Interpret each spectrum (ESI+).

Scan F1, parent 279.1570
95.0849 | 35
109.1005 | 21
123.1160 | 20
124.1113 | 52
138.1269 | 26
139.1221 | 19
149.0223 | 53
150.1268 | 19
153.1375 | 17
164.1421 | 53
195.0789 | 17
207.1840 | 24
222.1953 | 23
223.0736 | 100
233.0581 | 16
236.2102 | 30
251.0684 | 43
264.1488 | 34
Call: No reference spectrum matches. Formula: undetermined. By mass alone: 153.1375 C9H17N2+, 150.1268 C10H16N+, 139.1221 C8H15N2+, 138.1269 C9H16N+, 124.1113 C8H14N+, 123.1160 C9H15+, 109.1005 C8H13+, 95.0849 C7H11+. RT = 10.4 min

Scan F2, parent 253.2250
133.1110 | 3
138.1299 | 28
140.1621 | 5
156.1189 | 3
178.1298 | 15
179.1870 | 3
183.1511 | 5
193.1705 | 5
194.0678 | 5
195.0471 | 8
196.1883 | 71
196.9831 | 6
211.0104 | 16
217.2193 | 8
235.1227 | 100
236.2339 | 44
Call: Ion formula C15H29N2O+; adduct and structure open. A better scan would help confirm this. Some main peaks are unassigned, so the spectrum may be mixed. RT = 10.9 min

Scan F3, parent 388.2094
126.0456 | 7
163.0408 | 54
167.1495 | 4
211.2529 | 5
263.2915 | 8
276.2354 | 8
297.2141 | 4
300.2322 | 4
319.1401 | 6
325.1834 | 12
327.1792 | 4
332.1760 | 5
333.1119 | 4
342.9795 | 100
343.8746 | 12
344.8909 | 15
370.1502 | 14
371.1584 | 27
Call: Ion formula probably C22H30NO5+. A better scan would help confirm this. Some main peaks are unassigned, so the spectrum may be mixed. RT = 10.9 min

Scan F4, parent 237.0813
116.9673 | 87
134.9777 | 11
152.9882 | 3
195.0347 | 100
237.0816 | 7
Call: Likely calcium adduct ion: CaC8H21O3S+. RT = 11.4 min

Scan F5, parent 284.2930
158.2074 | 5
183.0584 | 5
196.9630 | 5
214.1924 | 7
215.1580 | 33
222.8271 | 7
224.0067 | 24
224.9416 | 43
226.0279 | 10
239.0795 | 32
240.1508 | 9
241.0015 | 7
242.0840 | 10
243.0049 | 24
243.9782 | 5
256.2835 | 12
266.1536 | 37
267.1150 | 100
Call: Ion formula probably C18H38NO+. Some main peaks are unassigned, so the spectrum may be mixed. RT = 11.5 min

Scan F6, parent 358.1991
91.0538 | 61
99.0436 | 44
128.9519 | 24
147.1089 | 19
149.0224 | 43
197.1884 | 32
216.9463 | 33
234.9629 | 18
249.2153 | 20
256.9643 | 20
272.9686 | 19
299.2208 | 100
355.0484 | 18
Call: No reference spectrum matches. Formula: undetermined. By mass alone: 99.0436 C5H7O2+, 91.0538 C7H7+. Commonly read as 91.0538 (benzyl or tropylium), though other structures fit. RT = 11.5 min

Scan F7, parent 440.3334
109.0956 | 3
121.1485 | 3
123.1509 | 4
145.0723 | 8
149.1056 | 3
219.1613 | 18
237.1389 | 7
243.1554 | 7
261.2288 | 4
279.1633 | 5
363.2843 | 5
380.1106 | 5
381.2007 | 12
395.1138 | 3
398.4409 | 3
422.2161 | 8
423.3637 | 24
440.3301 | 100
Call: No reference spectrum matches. Formula: undetermined. By mass alone: 149.1056 C9H13N2+. RT = 12.1 min

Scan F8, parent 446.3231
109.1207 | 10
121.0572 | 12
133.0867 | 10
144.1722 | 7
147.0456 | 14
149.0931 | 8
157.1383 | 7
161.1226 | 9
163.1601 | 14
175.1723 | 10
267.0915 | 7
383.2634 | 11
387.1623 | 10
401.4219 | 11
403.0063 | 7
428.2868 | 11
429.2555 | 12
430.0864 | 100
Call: Ion formula probably C27H44NO4+. RT = 12.8 min

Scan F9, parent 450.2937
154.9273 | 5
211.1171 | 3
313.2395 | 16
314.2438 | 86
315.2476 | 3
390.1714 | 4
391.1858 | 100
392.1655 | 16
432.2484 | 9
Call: Ion formula C22H45NO6P+; adduct and structure open. A better scan would help confirm this. RT = 13.5 min

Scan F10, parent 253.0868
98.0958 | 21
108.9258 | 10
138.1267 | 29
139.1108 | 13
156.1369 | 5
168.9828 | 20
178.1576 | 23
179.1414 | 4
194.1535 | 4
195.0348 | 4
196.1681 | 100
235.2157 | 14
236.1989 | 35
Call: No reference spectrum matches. Formula: undetermined. By mass alone: 139.1108 C9H15O+. RT = 14.4 min

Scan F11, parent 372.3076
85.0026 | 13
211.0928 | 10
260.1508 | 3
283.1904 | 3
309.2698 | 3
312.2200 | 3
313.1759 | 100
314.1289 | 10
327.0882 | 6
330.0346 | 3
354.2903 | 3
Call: Ion formula probably C21H42NO4+. Some main peaks are unassigned, so the spectrum may be mixed. RT = 15.1 min

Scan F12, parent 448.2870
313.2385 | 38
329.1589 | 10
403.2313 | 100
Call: Ion formula probably C22H42NO8+. A better scan would help confirm this. RT = 15.2 min

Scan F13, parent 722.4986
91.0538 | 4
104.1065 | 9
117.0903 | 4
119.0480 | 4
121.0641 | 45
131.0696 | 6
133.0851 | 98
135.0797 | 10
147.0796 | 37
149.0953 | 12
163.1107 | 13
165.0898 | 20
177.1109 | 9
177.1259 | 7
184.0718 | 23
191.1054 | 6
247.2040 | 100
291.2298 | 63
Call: Fragments: 291.2298 C19H31O2+, 247.2040 C17H27O+, 133.0851 C6H13O3+, 121.0641 C8H9O+. [M+NH4]+ of C37H68O12; a weak lead is CCCCCCCCCc1ccc(OCCOCCOCCOCCOCCOCCOCCOCCOCCOCCOCCO)cc1 or something close to it. Likely class: Phenol ethers. RT = 15.2 min.
Chance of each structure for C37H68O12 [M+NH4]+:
CCCCCCCCCc1ccc(OCCOCCOCCOCCOCCOCCOCCOCCOCCOCCOCCO)cc1 39%
CCCCCCC(C)(C)c1ccc(OCCOCCOCCOCCOCCOCCOCCOCCOCCOCCOCCO)cc1 5%
CCC(C)CCC(CC)c1ccc(OCCOCCOCCOCCOCCOCCOCCOCCOCCOCCOCCO)cc1 5%
CCCCCC(C)(CC)c1ccc(OCCOCCOCCOCCOCCOCCOCCOCCOCCOCCOCCO)cc1 4%
something else 47%

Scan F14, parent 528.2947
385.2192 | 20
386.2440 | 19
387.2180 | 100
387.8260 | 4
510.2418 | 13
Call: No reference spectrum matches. Formula candidates: C27H46NO7S+ 0.50. Top candidate: [M+H]+ of C27H45NO7S. If C27H46NO7S+: main product ions: 387.2180 C20H35O5S+, 385.2192 C20H33O7+. RT = 15.4 min

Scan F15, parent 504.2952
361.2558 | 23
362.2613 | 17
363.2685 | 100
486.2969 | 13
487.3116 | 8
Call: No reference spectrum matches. Formula candidates: C25H46NO7S+ 0.16. RT = 15.7 min

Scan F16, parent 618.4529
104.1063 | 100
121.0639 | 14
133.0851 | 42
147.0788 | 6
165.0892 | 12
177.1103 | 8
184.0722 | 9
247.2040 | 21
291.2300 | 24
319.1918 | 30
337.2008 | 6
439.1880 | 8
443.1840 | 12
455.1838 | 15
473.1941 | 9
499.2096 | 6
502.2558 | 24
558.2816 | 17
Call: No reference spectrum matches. Formula candidates: C33H64NO9+ 0.46. By mass alone: 133.0851 C6H13O3+, 121.0639 C8H9O+, 104.1063 C5H14NO+. Commonly read as 133.0851 (polyethylene glycol unit), 104.1063 (choline), though other structures fit. RT = 15.7 min

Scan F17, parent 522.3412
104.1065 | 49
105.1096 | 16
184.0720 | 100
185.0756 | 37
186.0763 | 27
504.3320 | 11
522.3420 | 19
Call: Tentatively the lipid LPC 18:2 (C26H50NO7P, [M+H]+). What was isolated is the M+2 isotope of that ion. RT = 16.1 min

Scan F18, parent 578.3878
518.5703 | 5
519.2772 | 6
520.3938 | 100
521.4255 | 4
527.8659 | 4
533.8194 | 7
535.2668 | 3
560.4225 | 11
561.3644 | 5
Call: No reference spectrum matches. Formula: undetermined. RT = 16.3 min

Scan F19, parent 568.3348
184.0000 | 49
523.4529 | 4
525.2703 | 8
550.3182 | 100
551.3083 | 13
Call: Ion formula C30H51NO7P+; adduct and structure open. A better scan would help confirm this. RT = 16.5 min

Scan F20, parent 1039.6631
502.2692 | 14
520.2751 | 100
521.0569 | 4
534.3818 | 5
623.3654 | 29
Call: Ion formula probably C52H101N2O14P2+. A better scan would help confirm this. Some main peaks are unassigned, so the spectrum may be mixed. RT = 16.5 min

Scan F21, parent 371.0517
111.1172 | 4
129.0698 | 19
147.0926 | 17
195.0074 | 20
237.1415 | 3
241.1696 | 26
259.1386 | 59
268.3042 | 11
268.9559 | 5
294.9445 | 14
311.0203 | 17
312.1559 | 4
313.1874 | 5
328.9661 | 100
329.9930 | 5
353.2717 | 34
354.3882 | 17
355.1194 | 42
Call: Reads as metal adduct ion. A better scan would help confirm this. RT = 16.8 min

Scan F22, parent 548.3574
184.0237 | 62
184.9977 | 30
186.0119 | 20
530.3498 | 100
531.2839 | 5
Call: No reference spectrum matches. Formula candidates: C28H54NO7S+ 0.37. Losses from the precursor: H2O to 530.3498. RT = 16.9 min

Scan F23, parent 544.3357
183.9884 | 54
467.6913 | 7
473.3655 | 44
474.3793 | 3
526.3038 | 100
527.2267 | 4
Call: Ion formula probably C28H51NO7P+. Likely class: Glycerophospholipids. RT = 17.0 min

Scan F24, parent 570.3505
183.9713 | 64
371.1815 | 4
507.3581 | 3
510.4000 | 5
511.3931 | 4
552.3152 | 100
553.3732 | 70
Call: Ion formula probably C30H53NO7P+. Some main peaks are unassigned, so the spectrum may be mixed. RT = 17.8 min

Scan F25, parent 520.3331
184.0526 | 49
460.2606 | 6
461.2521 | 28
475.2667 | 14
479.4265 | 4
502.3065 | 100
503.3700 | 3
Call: Ion formula C26H51NO7P+; adduct and structure open. A better scan would help confirm this. RT = 18.3 min

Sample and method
Species: Mus musculus
Study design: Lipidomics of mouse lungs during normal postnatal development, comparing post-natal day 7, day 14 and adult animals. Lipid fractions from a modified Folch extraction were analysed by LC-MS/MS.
Sample metadata: strain: C57BL/6J; method: LC-MS/MS lipidomics, HSS T3 column, Velos Orbitrap, positive mode; material: lung
Project: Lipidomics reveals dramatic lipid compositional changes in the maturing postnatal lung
